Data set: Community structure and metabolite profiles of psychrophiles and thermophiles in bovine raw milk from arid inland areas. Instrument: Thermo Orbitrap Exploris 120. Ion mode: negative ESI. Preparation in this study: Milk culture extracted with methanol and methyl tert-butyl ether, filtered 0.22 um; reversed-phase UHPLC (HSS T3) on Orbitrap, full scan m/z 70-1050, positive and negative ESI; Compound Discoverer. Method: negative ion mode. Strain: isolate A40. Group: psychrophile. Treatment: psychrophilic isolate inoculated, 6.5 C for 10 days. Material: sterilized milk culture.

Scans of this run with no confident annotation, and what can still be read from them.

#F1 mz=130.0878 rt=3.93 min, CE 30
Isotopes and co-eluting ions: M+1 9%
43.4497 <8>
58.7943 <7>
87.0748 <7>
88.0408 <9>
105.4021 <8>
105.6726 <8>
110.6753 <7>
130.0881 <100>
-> Ion formula C6H12NO2-; adduct and structure open. A better scan would help confirm this.

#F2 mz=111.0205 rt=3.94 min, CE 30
41.9989 <41> [CNO- (loss of C3H3NO)]
74.7558 <14>
82.9666 <13>
111.0203 <100> [C4H3N2O2- precursor]
-> Ion formula C4H3N2O2-; adduct and structure open. Estimated probability 0.99.
Structure candidates for C4H4N2O2 [M-H]-, most likely first: 16% Uracil, O=c1cc[nH]c(=O)[nH]1; 84% not listed

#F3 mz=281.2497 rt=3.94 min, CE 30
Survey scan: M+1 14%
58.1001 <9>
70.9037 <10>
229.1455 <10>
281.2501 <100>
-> Ion formula C18H33O2-; adduct and structure open. A better scan would help confirm this.

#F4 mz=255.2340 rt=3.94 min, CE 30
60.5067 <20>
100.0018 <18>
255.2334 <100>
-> Best ion formula, uncertain: C16H31O2-. A better scan would help confirm this. The spectrum may be mixed.

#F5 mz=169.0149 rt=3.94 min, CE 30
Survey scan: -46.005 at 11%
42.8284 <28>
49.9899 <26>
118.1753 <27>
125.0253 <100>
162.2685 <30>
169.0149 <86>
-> Ion formula C7H5O5-; adduct and structure open. A better scan would help confirm this.

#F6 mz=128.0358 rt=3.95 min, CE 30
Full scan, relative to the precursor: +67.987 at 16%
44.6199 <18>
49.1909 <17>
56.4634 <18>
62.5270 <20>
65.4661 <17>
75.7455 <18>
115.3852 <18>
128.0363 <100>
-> Ion formula C5H6NO3-; adduct and structure open. A better scan would help confirm this.

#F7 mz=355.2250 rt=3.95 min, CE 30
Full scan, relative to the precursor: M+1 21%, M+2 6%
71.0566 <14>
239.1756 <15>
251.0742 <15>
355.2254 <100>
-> Ion formula C18H31N2O5-; adduct and structure open. A better scan would help confirm this.

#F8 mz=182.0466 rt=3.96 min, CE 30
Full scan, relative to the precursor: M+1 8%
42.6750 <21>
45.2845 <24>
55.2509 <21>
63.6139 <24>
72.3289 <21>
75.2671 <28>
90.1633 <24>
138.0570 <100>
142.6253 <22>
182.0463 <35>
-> Ion formula C8H8NO4-; adduct and structure open. A better scan would help confirm this. Some main peaks are unassigned, so the spectrum may be mixed.
